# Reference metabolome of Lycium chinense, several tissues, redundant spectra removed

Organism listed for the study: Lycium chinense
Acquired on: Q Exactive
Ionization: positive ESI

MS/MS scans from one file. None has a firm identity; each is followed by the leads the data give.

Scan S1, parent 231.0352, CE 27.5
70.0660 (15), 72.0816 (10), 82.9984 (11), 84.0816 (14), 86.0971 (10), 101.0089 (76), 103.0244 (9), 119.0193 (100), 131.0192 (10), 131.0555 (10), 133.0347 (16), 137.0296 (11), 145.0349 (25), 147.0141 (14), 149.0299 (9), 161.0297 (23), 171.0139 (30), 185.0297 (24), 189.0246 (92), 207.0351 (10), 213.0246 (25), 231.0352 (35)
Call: Precursor loses H2O to 213.0246, C2H2O to 189.0246, C2H4O2 to 171.0139, C3H2O3 to 145.0349.

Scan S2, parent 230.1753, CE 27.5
55.0551 (5, C4H7+), 67.0551 (17, C5H7+), 69.0708 (5, C5H9+), 70.0659 (3, C4H8N+), 71.0500 (5, C4H7O+), 79.0550 (11, C6H7+), 81.0707 (13, C6H9+), 83.0861 (3, C6H11+), 91.0548 (4, C7H7+), 93.0705 (14, C7H9+), 95.0861 (11, C7H11+), 97.0651 (3, C6H9O+), 107.0495 (3, C7H7O+), 107.0860 (8, C8H11+), 109.1018 (6, C8H13+), 135.1170 (13, C10H15+ (C2H9NO3 lost)), 153.1276 (3, C10H17O+ (C2H7NO2 lost)), 168.1751 (6, C11H22N+ (CH2O3 lost)), 170.1541 (31, C10H20NO+ (C2H4O2 lost)), 194.1540 (11, C12H20NO+ (2 H2O lost)), 212.1647 (13, C12H22NO2+ (H2O lost)), 230.1753 (100, precursor)
Call: Ion C12H24NO3+, likely [M+H]+ of C12H23NO3; structure open. (p = 0.77)

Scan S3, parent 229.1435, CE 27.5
67.0551 (32, C5H7+), 69.0707 (13, C5H9+), 79.0549 (11, C6H7+), 81.0706 (23, C6H9+), 91.0549 (12, C7H7+), 93.0705 (17, C7H9+), 95.0862 (21, C7H11+), 105.0704 (25, C8H9+), 107.0860 (16, C8H11+), 109.1016 (100, C8H13+), 119.0860 (24, C9H11+), 121.1015 (11, C9H13+), 123.1171 (12, C9H15+), 127.1120 (29, C8H15O+), 129.0704 (11, C10H9+), 131.0859 (18, C10H11+ (C2H10O4 lost)), 133.1014 (19, C10H13+ (C2H8O4 lost)), 145.1013 (28, C11H13+ (CH8O4 lost)), 157.1013 (19, C12H13+ (H8O4 lost)), 159.1170 (23), 173.1325 (23), 185.1327 (10)
Call: Ion C12H21O4+, likely [M+H]+ of C12H20O4; structure open. (p = 0.84)
